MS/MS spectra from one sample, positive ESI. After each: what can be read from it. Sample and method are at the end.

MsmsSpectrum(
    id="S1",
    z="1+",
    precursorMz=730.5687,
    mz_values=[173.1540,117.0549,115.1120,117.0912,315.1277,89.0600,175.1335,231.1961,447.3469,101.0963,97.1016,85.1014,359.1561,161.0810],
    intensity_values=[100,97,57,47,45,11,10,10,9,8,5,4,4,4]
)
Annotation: C37H80NO12+; most likely C37H76O12 as [M+NH4]+. No structure assigned. Likely class: Organooxygen compounds. (p = 0.87). Retention time: 666 s.
Assigned peaks: 231.1961 = C13H27O3+; 175.1335 = C9H19O3+; 173.1540 = C10H21O2+; 117.0912 = C6H13O2+; 117.0549 = C5H9O3+; 115.1120 = C7H15O+; 101.0963 = C6H13O+; 97.1016 = C7H13+; 89.0600 = C4H9O2+; 85.1014 = C6H13+
Structure candidates for C37H76O12 [M+NH4]+, most likely first: 7% CCCCOCC(C)OCC(C)OCC(C)OCC(C)OCC(C)OCC(C)OCC(C)OCC(C)OCC(C)OCC(C)OCC(C)O; 4% CCCCOC(C)COC(C)COC(C)COC(C)COC(C)COC(C)COC(C)COC(C)COC(C)COC(C)COC(C)CO; 89% something else

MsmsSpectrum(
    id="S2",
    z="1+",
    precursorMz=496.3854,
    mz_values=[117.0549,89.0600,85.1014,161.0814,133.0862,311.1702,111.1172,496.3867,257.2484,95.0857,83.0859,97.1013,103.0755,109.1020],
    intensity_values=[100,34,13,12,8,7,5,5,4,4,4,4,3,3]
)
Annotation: Likely CCCCCCCCCCCCOCCOCCOCCOCCOCCOCC(=O)OC or a close isomer (C25H50O8, [M+NH4]+). Likely class: Carboxylic acids and derivatives. (p = 0.73). Retention time: 668 s.
Assigned peaks: 496.3867 = precursor; 311.1702 = C13H27O8+; 257.2484 = C16H33O2+; 161.0814 = C7H13O4+; 133.0862 = C6H13O3+; 117.0549 = C5H9O3+; 111.1172 = C8H15+; 89.0600 = C4H9O2+; 85.1014 = C6H13+
Structure candidates for C25H50O8 [M+NH4]+, most likely first: 73% CCCCCCCCCCCCOCCOCCOCCOCCOCCOCC(=O)OC; 27% something else

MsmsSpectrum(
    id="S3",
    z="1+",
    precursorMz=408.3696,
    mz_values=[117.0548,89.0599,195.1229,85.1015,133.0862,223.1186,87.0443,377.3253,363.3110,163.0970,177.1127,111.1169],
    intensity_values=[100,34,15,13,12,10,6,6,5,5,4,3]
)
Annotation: Fragments with one fitting formula: 133.0862 C6H13O3+, 117.0548 C5H9O3+, 89.0599 C4H9O2+, 87.0443 C4H7O2+, 85.1015 C6H13+. Retention time: 668 s.

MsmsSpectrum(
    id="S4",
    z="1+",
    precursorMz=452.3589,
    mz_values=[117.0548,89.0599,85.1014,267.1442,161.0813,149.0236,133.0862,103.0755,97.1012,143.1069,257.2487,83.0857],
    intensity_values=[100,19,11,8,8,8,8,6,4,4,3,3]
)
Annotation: [M+NH4]+ of C23H46O7; a weak lead is CCCCCCCCCCCCOCCOCCOCCOCCOCC(=O)OC or something close to it. Likely class: Carboxylic acids and derivatives. (p = 0.60). Retention time: 669 s.
Assigned peaks: 267.1442 = C11H23O7+; 161.0813 = C7H13O4+; 133.0862 = C6H13O3+; 117.0548 = C5H9O3+; 103.0755 = C5H11O2+; 97.1012 = C7H13+; 89.0599 = C4H9O2+; 85.1014 = C6H13+
Structure candidates for C23H46O7 [M+NH4]+, most likely first: 60% CCCCCCCCCCCCOCCOCCOCCOCCOCC(=O)OC; 40% something else

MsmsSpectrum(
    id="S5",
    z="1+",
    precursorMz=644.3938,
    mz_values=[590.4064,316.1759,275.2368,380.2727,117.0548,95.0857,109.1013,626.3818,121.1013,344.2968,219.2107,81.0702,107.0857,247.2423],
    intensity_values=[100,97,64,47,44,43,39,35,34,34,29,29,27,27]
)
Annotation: Likely siloxane background ion. This scan alone may not settle the call. (p = 0.93). Retention time: 671 s.

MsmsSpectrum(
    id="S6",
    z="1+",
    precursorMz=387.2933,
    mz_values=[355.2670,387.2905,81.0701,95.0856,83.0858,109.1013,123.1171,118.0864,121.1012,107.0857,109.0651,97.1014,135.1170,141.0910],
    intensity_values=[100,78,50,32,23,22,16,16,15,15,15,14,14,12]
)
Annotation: Mass differences fit CH4O to 355.2670. Fragments with one fitting formula: 141.0910 C8H13O2+, 135.1170 C10H15+, 123.1171 C9H15+, 121.1012 C9H13+, 118.0864 C5H12NO2+, 109.1013 C8H13+, 109.0651 C7H9O+, 107.0857 C8H11+, 97.1014 C7H13+, 95.0856 C7H11+, 83.0858 C6H11+, 81.0701 C6H9+. Retention time: 673 s.

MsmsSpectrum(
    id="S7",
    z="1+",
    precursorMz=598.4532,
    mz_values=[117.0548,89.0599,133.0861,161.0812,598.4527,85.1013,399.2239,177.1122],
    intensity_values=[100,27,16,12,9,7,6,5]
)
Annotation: [M+NH4]+ of C30H60O10; a weak lead is CCCCCCCCCCCCCOCCOCCOCCOCCOCCOCCOCCOCC(=O)OC or something close to it. Likely class: Carboxylic acids and derivatives. (p = 0.62). Retention time: 674 s.
Assigned peaks: 598.4527 = precursor; 399.2239 = C17H35O10+; 177.1122 = C8H17O4+; 161.0812 = C7H13O4+; 133.0861 = C6H13O3+; 117.0548 = C5H9O3+; 89.0599 = C4H9O2+; 85.1013 = C6H13+
Structure candidates for C30H60O10 [M+NH4]+, most likely first: 62% CCCCCCCCCCCCCOCCOCCOCCOCCOCCOCCOCCOCC(=O)OC; 38% something else

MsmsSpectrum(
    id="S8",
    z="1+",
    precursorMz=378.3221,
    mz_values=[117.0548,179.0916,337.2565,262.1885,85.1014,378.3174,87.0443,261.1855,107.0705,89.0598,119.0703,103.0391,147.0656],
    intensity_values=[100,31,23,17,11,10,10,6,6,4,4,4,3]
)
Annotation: [M+NH4]+ of C20H40O5; a weak lead is methyl 2-[2-(2-tridecoxyethoxy)ethoxy]acetate, CCCCCCCCCCCCCOCCOCCOCC(=O)OC or something close to it. (p = 0.52). Retention time: 675 s.
Assigned peaks: 179.0916 = C7H15O5+; 119.0703 = C5H11O3+; 117.0548 = C5H9O3+; 107.0705 = C4H11O3+; 87.0443 = C4H7O2+; 85.1014 = C6H13+
Structure candidates for C20H40O5 [M+NH4]+, most likely first: 52% methyl 2-[2-(2-tridecoxyethoxy)ethoxy]acetate, CCCCCCCCCCCCCOCCOCCOCC(=O)OC; 48% something else

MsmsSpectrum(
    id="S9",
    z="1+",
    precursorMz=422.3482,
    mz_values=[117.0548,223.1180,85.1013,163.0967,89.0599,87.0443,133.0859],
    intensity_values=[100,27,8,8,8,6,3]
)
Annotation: [M+NH4]+ of C22H44O6; a weak lead is methyl 2-[2-[2-(2-tridecoxyethoxy)ethoxy]ethoxy]acetate, CCCCCCCCCCCCCOCCOCCOCCOCC(=O)OC or something close to it. (p = 0.62). Retention time: 675 s.
Assigned peaks: 223.1180 = C9H19O6+; 163.0967 = C7H15O4+; 117.0548 = C5H9O3+; 87.0443 = C4H7O2+; 85.1013 = C6H13+
Structure candidates for C22H44O6 [M+NH4]+, most likely first: 62% methyl 2-[2-[2-(2-tridecoxyethoxy)ethoxy]ethoxy]acetate, CCCCCCCCCCCCCOCCOCCOCCOCC(=O)OC; 38% something else

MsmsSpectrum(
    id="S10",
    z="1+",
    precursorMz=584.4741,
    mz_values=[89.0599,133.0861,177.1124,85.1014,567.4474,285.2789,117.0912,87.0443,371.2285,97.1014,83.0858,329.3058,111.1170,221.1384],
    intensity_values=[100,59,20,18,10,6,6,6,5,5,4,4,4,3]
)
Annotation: [M+NH4]+ of C30H62O9; a weak lead is CCCCCCCCCCCCCCOCCOCCOCCOCCOCCOCCOCCOCCO or something close to it. Likely class: Organooxygen compounds. (p = 0.65). Retention time: 678 s.
Assigned peaks: 567.4474 = C30H63O9+; 371.2285 = C16H35O9+; 285.2789 = C18H37O2+; 177.1124 = C8H17O4+; 133.0861 = C6H13O3+; 117.0912 = C6H13O2+; 97.1014 = C7H13+; 89.0599 = C4H9O2+; 87.0443 = C4H7O2+; 85.1014 = C6H13+; 83.0858 = C6H11+
Structure candidates for C30H62O9 [M+NH4]+, most likely first: 65% CCCCCCCCCCCCCCOCCOCCOCCOCCOCCOCCOCCOCCO; 35% something else

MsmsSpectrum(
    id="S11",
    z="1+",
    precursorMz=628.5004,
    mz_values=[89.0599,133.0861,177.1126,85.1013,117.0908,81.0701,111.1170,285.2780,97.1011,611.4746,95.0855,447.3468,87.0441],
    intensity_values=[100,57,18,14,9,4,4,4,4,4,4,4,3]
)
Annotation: [M+NH4]+ of C32H66O10; a weak lead is CCCCCCCCCCCCCCOCCOCCOCCOCCOCCOCCOCCOCCOCCO or something close to it. Likely class: Organooxygen compounds. (p = 0.69). Retention time: 678 s.
Assigned peaks: 177.1126 = C8H17O4+; 133.0861 = C6H13O3+; 117.0908 = C6H13O2+; 111.1170 = C8H15+; 89.0599 = C4H9O2+; 85.1013 = C6H13+; 81.0701 = C6H9+
Structure candidates for C32H66O10 [M+NH4]+, most likely first: 69% CCCCCCCCCCCCCCOCCOCCOCCOCCOCCOCCOCCOCCOCCO; 31% something else

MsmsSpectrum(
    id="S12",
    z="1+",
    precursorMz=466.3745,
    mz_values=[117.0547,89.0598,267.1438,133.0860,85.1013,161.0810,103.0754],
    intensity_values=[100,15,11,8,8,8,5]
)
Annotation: [M+NH4]+ of C24H48O7; a weak lead is CCCCCCCCCCCCCOCCOCCOCCOCCOCC(=O)OC or something close to it. Likely class: Carboxylic acids and derivatives. (p = 0.62). Retention time: 678 s.
Assigned peaks: 267.1438 = C11H23O7+; 161.0810 = C7H13O4+; 117.0547 = C5H9O3+; 103.0754 = C5H11O2+; 85.1013 = C6H13+
Structure candidates for C24H48O7 [M+NH4]+, most likely first: 62% CCCCCCCCCCCCCOCCOCCOCCOCCOCC(=O)OC; 38% something else

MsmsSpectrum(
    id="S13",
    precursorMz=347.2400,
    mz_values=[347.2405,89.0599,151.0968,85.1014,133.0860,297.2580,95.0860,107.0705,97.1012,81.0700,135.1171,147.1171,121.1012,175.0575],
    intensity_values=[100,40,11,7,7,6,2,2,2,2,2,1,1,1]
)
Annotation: Fragments with one fitting formula: 151.0968 C6H15O4+, 133.0860 C6H13O3+, 95.0860 C7H11+, 89.0599 C4H9O2+, 85.1014 C6H13+. Retention time: 680 s.

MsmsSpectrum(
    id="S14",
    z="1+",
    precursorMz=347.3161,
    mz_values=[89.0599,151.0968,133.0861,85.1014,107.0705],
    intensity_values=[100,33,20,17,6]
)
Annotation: Likely 2-[2-(2-tetradecoxyethoxy)ethoxy]ethanol, CCCCCCCCCCCCCCOCCOCCOCCO or a close isomer (C20H42O4, [M+H]+). Likely class: Organooxygen compounds. (p = 0.72). Retention time: 681 s.
Assigned peaks: 151.0968 = C6H15O4+; 107.0705 = C4H11O3+; 85.1014 = C6H13+
Structure candidates for C20H42O4 [M+H]+, most likely first: 72% 2-[2-(2-tetradecoxyethoxy)ethoxy]ethanol, CCCCCCCCCCCCCCOCCOCCOCCO; 28% something else

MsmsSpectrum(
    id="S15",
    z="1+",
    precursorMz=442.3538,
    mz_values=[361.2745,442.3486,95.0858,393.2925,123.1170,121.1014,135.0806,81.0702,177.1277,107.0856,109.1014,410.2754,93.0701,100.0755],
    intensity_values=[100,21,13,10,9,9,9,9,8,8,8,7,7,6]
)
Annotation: C25H48NO5+; most likely C25H44O5 as [M+NH4]+. No structure assigned. (p = 0.86). Retention time: 685 s.
Assigned peaks: 442.3486 = precursor; 361.2745 = C23H37O3+; 177.1277 = C12H17O+; 135.0806 = C9H11O+; 123.1170 = C9H15+; 121.1014 = C9H13+; 109.1014 = C8H13+; 107.0856 = C8H11+; 95.0858 = C7H11+; 93.0701 = C7H9+; 81.0702 = C6H9+

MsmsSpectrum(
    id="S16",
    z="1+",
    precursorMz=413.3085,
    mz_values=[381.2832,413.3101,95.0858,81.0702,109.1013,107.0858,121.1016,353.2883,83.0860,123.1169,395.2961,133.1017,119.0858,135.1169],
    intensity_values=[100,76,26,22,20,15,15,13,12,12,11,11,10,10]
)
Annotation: Formula candidates: C24H45O3S+ 0.65. Assuming C24H45O3S+: main product ions: 381.2832 C23H41O2S+, 353.2883 C22H41OS+, 135.1169 C10H15+, 133.1017 C10H13+, 123.1169 C9H15+, 121.1016 C9H13+, 119.0858 C9H11+, 109.1013 C8H13+, 107.0858 C8H11+, 95.0858 C7H11+, 83.0860 C6H11+, 81.0702 C6H9+. Mass differences fit CH4O to 381.2832, C2H4O2 to 353.2883. Retention time: 686 s.

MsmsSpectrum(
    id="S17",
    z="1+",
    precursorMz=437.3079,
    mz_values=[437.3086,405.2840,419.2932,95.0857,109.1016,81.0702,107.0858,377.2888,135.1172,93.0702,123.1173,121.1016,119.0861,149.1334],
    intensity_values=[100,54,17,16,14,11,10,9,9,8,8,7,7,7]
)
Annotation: Fragments with one fitting formula: 135.1172 C10H15+, 123.1173 C9H15+, 121.1016 C9H13+, 119.0861 C9H11+, 109.1016 C8H13+, 107.0858 C8H11+, 95.0857 C7H11+, 93.0702 C7H9+, 81.0702 C6H9+. Retention time: 686 s.

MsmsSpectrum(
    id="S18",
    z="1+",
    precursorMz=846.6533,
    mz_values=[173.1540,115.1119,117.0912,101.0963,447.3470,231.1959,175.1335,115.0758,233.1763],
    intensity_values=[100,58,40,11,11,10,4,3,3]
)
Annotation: C43H92NO14+; most likely C43H88O14 as [M+NH4]+. No structure assigned. Likely class: Organooxygen compounds. (p = 0.84). Retention time: 686 s.
Assigned peaks: 447.3470 = C28H47O4+; 231.1959 = C13H27O3+; 175.1335 = C9H19O3+; 173.1540 = C10H21O2+; 117.0912 = C6H13O2+; 115.1119 = C7H15O+; 101.0963 = C6H13O+
Structure candidates for C43H88O14 [M+NH4]+, most likely first: 17% CCCCOCC(C)OCC(C)OCC(C)OCC(C)OCC(C)OCC(C)OCC(C)OCC(C)OCC(C)OCC(C)OCC(C)OCC(C)OCC(C)O (in silico); 9% CCCCOC(C)COC(C)COC(C)COC(C)COC(C)COC(C)COC(C)COC(C)COC(C)COC(C)COC(C)COC(C)COC(C)CO; 74% something else

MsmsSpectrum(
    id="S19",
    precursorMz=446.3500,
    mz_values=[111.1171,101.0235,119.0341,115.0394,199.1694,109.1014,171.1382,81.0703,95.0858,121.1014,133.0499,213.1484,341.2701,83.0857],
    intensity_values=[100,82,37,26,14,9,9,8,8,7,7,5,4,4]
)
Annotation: Formula candidates: C24H48NO6+ 0.36. Fragments with one fitting formula: 171.1382 C10H19O2+, 133.0499 C5H9O4+, 121.1014 C9H13+, 119.0341 C4H7O4+, 115.0394 C5H7O3+, 111.1171 C8H15+, 109.1014 C8H13+, 101.0235 C4H5O3+, 95.0858 C7H11+, 81.0703 C6H9+. Retention time: 687 s.

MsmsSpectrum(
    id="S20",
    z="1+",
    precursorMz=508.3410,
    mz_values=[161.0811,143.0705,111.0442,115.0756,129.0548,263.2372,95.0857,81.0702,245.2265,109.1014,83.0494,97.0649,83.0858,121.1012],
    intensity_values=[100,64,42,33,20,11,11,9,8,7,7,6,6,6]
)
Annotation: Formula candidates: C25H51NO7P+ 0.43; C32H46NO4+ 0.17. Fragments with one fitting formula: 161.0811 C7H13O4+, 143.0705 C7H11O3+, 129.0548 C6H9O3+, 121.1012 C9H13+, 115.0756 C6H11O2+, 111.0442 C6H7O2+, 109.1014 C8H13+, 97.0649 C6H9O+, 95.0857 C7H11+, 83.0858 C6H11+, 83.0494 C5H7O+, 81.0702 C6H9+. Retention time: 689 s.

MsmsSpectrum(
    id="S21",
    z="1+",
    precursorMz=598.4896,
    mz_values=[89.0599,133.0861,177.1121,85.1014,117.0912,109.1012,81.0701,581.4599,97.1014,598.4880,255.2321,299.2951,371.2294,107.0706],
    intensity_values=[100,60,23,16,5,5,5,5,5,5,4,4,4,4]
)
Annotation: [M+NH4]+ of C31H64O9; a weak lead is CCCCCCCCCCCCCCCOCCOCCOCCOCCOCCOCCOCCOCCO or something close to it. Likely class: Organooxygen compounds. (p = 0.67). Retention time: 693 s.
Assigned peaks: 598.4880 = precursor; 371.2294 = C16H35O9+; 299.2951 = C19H39O2+; 255.2321 = C16H31O2+; 117.0912 = C6H13O2+; 109.1012 = C8H13+; 97.1014 = C7H13+; 85.1014 = C6H13+; 81.0701 = C6H9+
Structure candidates for C31H64O9 [M+NH4]+, most likely first: 67% CCCCCCCCCCCCCCCOCCOCCOCCOCCOCCOCCOCCOCCO; 33% something else

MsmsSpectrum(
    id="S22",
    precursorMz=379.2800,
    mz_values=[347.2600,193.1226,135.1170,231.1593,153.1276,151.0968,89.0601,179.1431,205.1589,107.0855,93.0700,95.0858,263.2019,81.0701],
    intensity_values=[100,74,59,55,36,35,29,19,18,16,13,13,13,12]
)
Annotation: Fragments with one fitting formula: 153.1276 C10H17O+, 151.0968 C6H15O4+, 135.1170 C10H15+, 107.0855 C8H11+, 95.0858 C7H11+, 93.0700 C7H9+, 89.0601 C4H9O2+, 81.0701 C6H9+. Retention time: 694 s.

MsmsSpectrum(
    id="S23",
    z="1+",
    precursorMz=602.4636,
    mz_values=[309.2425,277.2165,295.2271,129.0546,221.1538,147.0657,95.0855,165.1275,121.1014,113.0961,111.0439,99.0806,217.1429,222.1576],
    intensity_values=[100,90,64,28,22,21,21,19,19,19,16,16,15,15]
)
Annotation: Ion formula probably C33H64NO8+. (p = 0.75). Retention time: 695 s.
Assigned peaks: 309.2425 = C19H33O3+; 295.2271 = C18H31O3+; 277.2165 = C18H29O2+; 221.1538 = C14H21O2+; 217.1429 = C11H21O4+; 165.1275 = C11H17O+; 147.0657 = C6H11O4+; 129.0546 = C6H9O3+; 121.1014 = C9H13+; 113.0961 = C7H13O+; 111.0439 = C6H7O2+; 99.0806 = C6H11O+; 95.0855 = C7H11+

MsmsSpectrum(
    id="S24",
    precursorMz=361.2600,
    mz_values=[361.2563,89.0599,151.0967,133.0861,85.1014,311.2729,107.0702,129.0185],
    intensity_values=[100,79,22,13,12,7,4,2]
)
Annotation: Formula candidates: C19H37O6+ 0.78. If right, neutral C19H36O6, [M+H]+. Assuming C19H37O6+: fragment formulas: 151.0967 C6H15O4+, 133.0861 C6H13O3+, 107.0702 C4H11O3+, 89.0599 C4H9O2+, 85.1014 C6H13+. Retention time: 696 s.

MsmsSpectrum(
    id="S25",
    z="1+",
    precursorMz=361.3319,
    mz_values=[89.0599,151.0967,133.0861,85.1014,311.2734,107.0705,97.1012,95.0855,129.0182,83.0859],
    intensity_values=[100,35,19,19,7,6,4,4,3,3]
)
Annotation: Likely 2-[2-(2-pentadecoxyethoxy)ethoxy]ethanol, CCCCCCCCCCCCCCCOCCOCCOCCO or a close isomer (C21H44O4, [M+H]+). (p = 0.73). Retention time: 697 s.
Assigned peaks: 151.0967 = C6H15O4+; 107.0705 = C4H11O3+; 85.1014 = C6H13+
Structure candidates for C21H44O4 [M+H]+, most likely first: 73% 2-[2-(2-pentadecoxyethoxy)ethoxy]ethanol, CCCCCCCCCCCCCCCOCCOCCOCCO; 27% something else

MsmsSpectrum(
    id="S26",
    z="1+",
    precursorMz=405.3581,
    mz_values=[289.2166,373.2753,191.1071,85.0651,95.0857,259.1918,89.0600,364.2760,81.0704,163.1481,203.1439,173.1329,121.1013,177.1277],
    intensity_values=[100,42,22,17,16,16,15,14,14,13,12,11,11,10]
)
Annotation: Composition C23H49O5+; not identified further. This scan alone may not settle the call. Much of the strong signal is not assigned to this ion. Retention time: 697 s.

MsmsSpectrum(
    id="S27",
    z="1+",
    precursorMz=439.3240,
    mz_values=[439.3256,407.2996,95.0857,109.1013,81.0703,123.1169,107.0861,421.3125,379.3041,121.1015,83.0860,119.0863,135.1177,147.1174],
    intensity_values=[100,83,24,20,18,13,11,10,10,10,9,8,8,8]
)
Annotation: Formula candidates: C26H47O3S+ 0.33. Mass differences fit H2O to 421.3125, C2H4O2 to 379.3041. Fragments with one fitting formula: 147.1174 C11H15+, 123.1169 C9H15+, 121.1015 C9H13+, 119.0863 C9H11+, 109.1013 C8H13+, 107.0861 C8H11+, 95.0857 C7H11+, 83.0860 C6H11+, 81.0703 C6H9+. Retention time: 698 s.

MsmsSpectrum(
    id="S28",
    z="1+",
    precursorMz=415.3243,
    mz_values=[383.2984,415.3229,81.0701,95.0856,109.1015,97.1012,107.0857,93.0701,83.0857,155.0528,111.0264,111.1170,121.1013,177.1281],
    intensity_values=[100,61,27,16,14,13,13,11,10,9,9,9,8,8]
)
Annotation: Formula candidates: C24H47O3S+ 0.64. Assuming C24H47O3S+: main product ions: 383.2984 C23H43O2S+, 177.1281 C12H17O+, 155.0528 C8H11OS+, 121.1013 C9H13+, 111.1170 C8H15+, 111.0264 C6H7S+, 109.1015 C8H13+, 107.0857 C8H11+, 97.1012 C7H13+, 95.0856 C7H11+, 93.0701 C7H9+, 83.0857 C6H11+, 81.0701 C6H9+. Mass differences fit CH4O to 383.2984. Retention time: 699 s.

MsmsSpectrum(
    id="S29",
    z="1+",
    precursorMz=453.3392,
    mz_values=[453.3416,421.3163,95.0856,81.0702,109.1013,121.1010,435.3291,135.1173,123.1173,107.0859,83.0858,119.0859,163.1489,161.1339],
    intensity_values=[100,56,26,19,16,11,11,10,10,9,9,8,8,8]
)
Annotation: Mass differences fit H2O to 435.3291. Fragments with one fitting formula: 163.1489 C12H19+, 135.1173 C10H15+, 123.1173 C9H15+, 121.1010 C9H13+, 119.0859 C9H11+, 109.1013 C8H13+, 107.0859 C8H11+, 95.0856 C7H11+, 83.0858 C6H11+, 81.0702 C6H9+. Retention time: 700 s.

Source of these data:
Source given for the study: environmental samples
Acquired on: Q Exactive
Material: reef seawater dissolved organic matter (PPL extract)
Setting: coral reef, Moorea
Extract: solid-phase extraction (PPL)
Project: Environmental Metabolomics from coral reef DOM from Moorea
